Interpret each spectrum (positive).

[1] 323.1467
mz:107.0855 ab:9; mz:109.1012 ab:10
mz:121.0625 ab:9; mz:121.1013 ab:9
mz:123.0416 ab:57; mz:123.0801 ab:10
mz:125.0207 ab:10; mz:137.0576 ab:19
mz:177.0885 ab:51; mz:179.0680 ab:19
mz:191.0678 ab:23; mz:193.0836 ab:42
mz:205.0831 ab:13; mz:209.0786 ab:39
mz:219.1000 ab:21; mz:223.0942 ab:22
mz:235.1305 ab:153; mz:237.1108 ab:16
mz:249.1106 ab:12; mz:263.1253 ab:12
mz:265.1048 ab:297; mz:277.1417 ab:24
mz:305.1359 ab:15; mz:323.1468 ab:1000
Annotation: Likely formula C15H24O6 ([M+Na]+, ion C15H24NaO6+). Confidence 0.89. RT = 11.1 min.
Assigned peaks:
  m/z 323.1468 C15H24NaO6+ precursor
  m/z 305.1359 C15H22NaO5+ (H2O lost)
  m/z 277.1417 C14H22NaO4+ (CH2O2 lost)
  m/z 265.1048 C12H18NaO5+ (C3H6O lost)
  m/z 237.1108 C11H18NaO4+ (C4H6O2 lost)
  m/z 235.1305 C12H20NaO3+ (C3H4O3 lost)
  m/z 223.0942 C10H16NaO4+
  m/z 219.1000 C11H16NaO3+
  m/z 209.0786 C9H14NaO4+
  m/z 205.0831 C10H14NaO3+
  m/z 193.0836 C9H14NaO3+
  m/z 191.0678 C9H12NaO3+
  m/z 179.0680 C8H12NaO3+
  m/z 177.0885 C9H14NaO2+
  m/z 137.0576 C6H10NaO2+
  m/z 123.0416 C5H8NaO2+

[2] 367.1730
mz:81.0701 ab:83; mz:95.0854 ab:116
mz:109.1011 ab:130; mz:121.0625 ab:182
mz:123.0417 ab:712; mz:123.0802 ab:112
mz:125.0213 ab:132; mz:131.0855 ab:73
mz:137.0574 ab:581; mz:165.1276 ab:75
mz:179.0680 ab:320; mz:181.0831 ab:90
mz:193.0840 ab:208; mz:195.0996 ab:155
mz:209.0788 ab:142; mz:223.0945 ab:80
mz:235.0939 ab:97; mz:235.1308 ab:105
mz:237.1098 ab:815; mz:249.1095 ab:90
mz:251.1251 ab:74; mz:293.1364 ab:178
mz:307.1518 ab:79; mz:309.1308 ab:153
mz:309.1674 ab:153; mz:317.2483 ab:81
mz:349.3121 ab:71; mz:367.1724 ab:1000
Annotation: Likely formula C17H28O7 ([M+Na]+, ion C17H28NaO7+). Confidence 0.82. RT = 11.1 min.
Assigned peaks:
  m/z 367.1724 C17H28NaO7+ precursor
  m/z 309.1674 C15H26NaO5+ (C2H2O2 lost)
  m/z 309.1308 C14H22NaO6+ (C3H6O lost)
  m/z 307.1518 C15H24NaO5+ (C2H4O2 lost)
  m/z 293.1364 C14H22NaO5+ (C3H6O2 lost)
  m/z 251.1251 C12H20NaO4+
  m/z 249.1095 C12H18NaO4+
  m/z 237.1098 C11H18NaO4+
  m/z 235.1308 C12H20NaO3+
  m/z 235.0939 C11H16NaO4+
  m/z 223.0945 C10H16NaO4+
  m/z 209.0788 C9H14NaO4+
  m/z 195.0996 C9H16NaO3+
  m/z 193.0840 C9H14NaO3+
  m/z 181.0831 C8H14NaO3+
  m/z 179.0680 C8H12NaO3+
  m/z 165.1276 C11H17O+
  m/z 137.0574 C6H10NaO2+
  m/z 131.0855 C10H11+
  m/z 125.0213 C4H6NaO3+
  m/z 123.0802 C8H11O+
  m/z 123.0417 C5H8NaO2+
  m/z 121.0625 C6H10NaO+
  m/z 109.1011 C8H13+
  m/z 95.0854 C7H11+
  m/z 81.0701 C6H9+

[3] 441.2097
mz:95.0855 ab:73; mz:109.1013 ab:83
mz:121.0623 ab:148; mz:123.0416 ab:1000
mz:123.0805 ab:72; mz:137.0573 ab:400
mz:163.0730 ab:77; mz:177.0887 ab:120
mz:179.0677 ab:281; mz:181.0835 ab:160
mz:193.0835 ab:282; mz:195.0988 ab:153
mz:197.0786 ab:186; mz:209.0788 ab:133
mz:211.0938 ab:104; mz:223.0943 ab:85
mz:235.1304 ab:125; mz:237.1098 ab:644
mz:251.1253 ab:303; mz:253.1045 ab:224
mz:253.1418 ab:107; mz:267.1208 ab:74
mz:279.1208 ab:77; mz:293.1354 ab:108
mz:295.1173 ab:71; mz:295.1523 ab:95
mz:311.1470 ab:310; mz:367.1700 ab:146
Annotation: By mass alone: 123.0805 C8H11O+, 109.1013 C8H13+, 95.0855 C7H11+. Candidate ion formulas, none certain: C20H34NaO9+ (96% of fragment height). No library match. RT = 11.1 min

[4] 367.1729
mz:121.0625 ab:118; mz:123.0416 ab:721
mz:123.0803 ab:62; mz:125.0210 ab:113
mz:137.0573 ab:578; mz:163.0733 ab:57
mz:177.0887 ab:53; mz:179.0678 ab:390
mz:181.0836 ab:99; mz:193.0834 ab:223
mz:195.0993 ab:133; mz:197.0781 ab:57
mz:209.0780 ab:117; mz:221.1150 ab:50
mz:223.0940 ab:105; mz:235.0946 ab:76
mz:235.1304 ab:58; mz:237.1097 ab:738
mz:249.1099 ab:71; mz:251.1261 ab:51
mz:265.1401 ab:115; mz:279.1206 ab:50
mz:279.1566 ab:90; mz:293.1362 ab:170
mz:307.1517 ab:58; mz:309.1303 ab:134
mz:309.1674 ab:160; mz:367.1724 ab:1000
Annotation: Likely formula C17H28O7 ([M+Na]+, ion C17H28NaO7+). Confidence 0.85. RT = 11.2 min.
Assigned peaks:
  m/z 367.1724 C17H28NaO7+ precursor
  m/z 309.1674 C15H26NaO5+ (C2H2O2 lost)
  m/z 309.1303 C14H22NaO6+ (C3H6O lost)
  m/z 307.1517 C15H24NaO5+ (C2H4O2 lost)
  m/z 293.1362 C14H22NaO5+ (C3H6O2 lost)
  m/z 279.1566 C14H24NaO4+ (C3H4O3 lost)
  m/z 279.1206 C13H20NaO5+ (C4H8O2 lost)
  m/z 251.1261 C12H20NaO4+
  m/z 249.1099 C12H18NaO4+
  m/z 237.1097 C11H18NaO4+
  m/z 235.1304 C12H20NaO3+
  m/z 235.0946 C11H16NaO4+
  m/z 223.0940 C10H16NaO4+
  m/z 221.1150 C11H18NaO3+
  m/z 209.0780 C9H14NaO4+
  m/z 197.0781 C8H14NaO4+
  m/z 195.0993 C9H16NaO3+
  m/z 193.0834 C9H14NaO3+
  m/z 181.0836 C8H14NaO3+
  m/z 179.0678 C8H12NaO3+
  m/z 177.0887 C9H14NaO2+
  m/z 163.0733 C8H12NaO2+
  m/z 137.0573 C6H10NaO2+
  m/z 125.0210 C4H6NaO3+
  m/z 123.0803 C8H11O+
  m/z 123.0416 C5H8NaO2+
  m/z 121.0625 C6H10NaO+

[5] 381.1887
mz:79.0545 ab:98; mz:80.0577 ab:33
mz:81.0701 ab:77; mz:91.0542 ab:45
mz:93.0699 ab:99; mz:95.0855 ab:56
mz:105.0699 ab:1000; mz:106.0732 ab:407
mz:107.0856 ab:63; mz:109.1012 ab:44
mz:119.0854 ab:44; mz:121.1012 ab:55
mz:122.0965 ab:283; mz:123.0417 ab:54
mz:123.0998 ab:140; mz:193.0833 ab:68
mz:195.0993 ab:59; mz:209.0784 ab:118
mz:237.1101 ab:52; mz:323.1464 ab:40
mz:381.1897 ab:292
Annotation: Likely formula C18H30O7 ([M+Na]+, ion C18H30NaO7+). A better scan would help confirm this. Confidence 0.90. RT = 11.1 min.
Assigned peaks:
  m/z 381.1897 C18H30NaO7+ precursor
  m/z 323.1464 C15H24NaO6+ (C3H6O lost)
  m/z 237.1101 C11H18NaO4+
  m/z 209.0784 C9H14NaO4+
  m/z 195.0993 C9H16NaO3+
  m/z 193.0833 C9H14NaO3+
  m/z 123.0417 C5H8NaO2+
  m/z 121.1012 C9H13+
  m/z 119.0854 C9H11+
  m/z 109.1012 C8H13+
  m/z 107.0856 C8H11+
  m/z 105.0699 C8H9+
  m/z 95.0855 C7H11+
  m/z 93.0699 C7H9+
  m/z 91.0542 C7H7+
  m/z 81.0701 C6H9+
  m/z 79.0545 C6H7+

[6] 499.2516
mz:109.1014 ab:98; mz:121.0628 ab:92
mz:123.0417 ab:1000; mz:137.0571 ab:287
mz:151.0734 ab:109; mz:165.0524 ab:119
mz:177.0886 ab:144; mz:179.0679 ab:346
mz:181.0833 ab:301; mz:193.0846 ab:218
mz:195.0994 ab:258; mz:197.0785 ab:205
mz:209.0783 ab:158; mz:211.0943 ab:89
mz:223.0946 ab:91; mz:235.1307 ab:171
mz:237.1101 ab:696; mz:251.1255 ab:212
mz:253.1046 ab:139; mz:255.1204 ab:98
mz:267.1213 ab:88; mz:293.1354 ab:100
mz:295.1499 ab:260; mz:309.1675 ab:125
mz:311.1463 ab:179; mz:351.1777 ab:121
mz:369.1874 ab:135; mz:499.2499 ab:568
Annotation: Tentative composition C23H40NaO10+. A better scan would help confirm this. Confidence 0.73. RT = 11.1 min.
Assigned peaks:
  m/z 499.2499 C23H40NaO10+ precursor
  m/z 369.1874 C17H30NaO7+
  m/z 351.1777 C17H28NaO6+
  m/z 311.1463 C14H24NaO6+
  m/z 309.1675 C15H26NaO5+
  m/z 293.1354 C14H22NaO5+
  m/z 267.1213 C12H20NaO5+
  m/z 255.1204 C11H20NaO5+
  m/z 253.1046 C11H18NaO5+
  m/z 251.1255 C12H20NaO4+
  m/z 237.1101 C11H18NaO4+
  m/z 235.1307 C12H20NaO3+
  m/z 223.0946 C10H16NaO4+
  m/z 211.0943 C9H16NaO4+
  m/z 209.0783 C9H14NaO4+
  m/z 197.0785 C8H14NaO4+
  m/z 195.0994 C9H16NaO3+
  m/z 193.0846 C9H14NaO3+
  m/z 181.0833 C8H14NaO3+
  m/z 179.0679 C8H12NaO3+
  m/z 177.0886 C9H14NaO2+
  m/z 165.0524 C7H10NaO3+
  m/z 151.0734 C7H12NaO2+
  m/z 137.0571 C6H10NaO2+
  m/z 123.0417 C5H8NaO2+
  m/z 121.0628 C6H10NaO+
  m/z 109.1014 C8H13+

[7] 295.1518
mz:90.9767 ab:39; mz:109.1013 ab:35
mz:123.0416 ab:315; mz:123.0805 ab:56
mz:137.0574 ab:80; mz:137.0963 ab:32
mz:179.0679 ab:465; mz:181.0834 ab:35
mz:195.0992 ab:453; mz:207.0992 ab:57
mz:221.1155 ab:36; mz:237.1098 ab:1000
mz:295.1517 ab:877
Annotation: Likely formula C14H24O5 ([M+Na]+, ion C14H24NaO5+). Confidence 0.75. RT = 11.1 min.
Assigned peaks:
  m/z 295.1517 C14H24NaO5+ precursor
  m/z 237.1098 C11H18NaO4+ (C3H6O lost)
  m/z 207.0992 C10H16NaO3+ (C4H8O2 lost)
  m/z 195.0992 C9H16NaO3+
  m/z 179.0679 C8H12NaO3+
  m/z 137.0574 C6H10NaO2+
  m/z 123.0805 C8H11O+
  m/z 123.0416 C5H8NaO2+

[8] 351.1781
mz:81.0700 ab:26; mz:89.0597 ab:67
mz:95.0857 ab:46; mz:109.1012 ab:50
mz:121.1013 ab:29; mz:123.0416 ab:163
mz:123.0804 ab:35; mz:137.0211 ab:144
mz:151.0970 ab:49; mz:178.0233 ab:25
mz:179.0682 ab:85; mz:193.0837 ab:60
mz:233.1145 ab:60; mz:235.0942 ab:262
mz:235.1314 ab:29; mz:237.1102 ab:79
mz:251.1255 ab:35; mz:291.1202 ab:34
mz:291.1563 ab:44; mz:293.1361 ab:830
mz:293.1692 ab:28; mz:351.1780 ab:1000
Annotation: Likely formula C17H28O6 ([M+Na]+, ion C17H28NaO6+). Confidence 0.88. RT = 11.1 min.
Assigned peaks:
  m/z 351.1780 C17H28NaO6+ precursor
  m/z 293.1361 C14H22NaO5+ (C3H6O lost)
  m/z 291.1563 C15H24NaO4+ (C2H4O2 lost)
  m/z 291.1202 C14H20NaO5+ (C3H8O lost)
  m/z 251.1255 C12H20NaO4+
  m/z 237.1102 C11H18NaO4+
  m/z 235.0942 C11H16NaO4+
  m/z 233.1145 C12H18NaO3+
  m/z 193.0837 C9H14NaO3+
  m/z 179.0682 C8H12NaO3+
  m/z 151.0970 C6H15O4+
  m/z 137.0211 C5H6NaO3+
  m/z 123.0804 C8H11O+
  m/z 123.0416 C5H8NaO2+
  m/z 109.1012 C8H13+
  m/z 95.0857 C7H11+
  m/z 89.0597 C4H9O2+

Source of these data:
Source given for the study: Coral
MS platform: Q Exactive
Project: Coral Organelles
